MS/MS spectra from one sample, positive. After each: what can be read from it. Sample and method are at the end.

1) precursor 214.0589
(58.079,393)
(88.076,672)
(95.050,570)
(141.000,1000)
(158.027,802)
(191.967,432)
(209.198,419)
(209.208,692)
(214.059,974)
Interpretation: Composition C6H13KN3O3+; not identified further. Another ion of the same compound would help confirm this. Much of the strong signal is not assigned to this ion. Energy setting: 30.

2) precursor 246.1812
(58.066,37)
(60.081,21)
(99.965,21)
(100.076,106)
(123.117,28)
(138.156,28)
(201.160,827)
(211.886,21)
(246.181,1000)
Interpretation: Neutral losses: CH3NO to 201.160. Fragments with one fitting formula: 100.076 C5H10NO+. No formula scored well. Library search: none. Energy setting: 30.

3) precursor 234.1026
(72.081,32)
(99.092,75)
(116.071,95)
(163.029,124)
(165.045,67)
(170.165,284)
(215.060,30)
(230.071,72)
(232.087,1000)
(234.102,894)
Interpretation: Fragments with one fitting formula: 99.092 C5H11N2+. No formula scored well. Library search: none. Energy setting: 30.
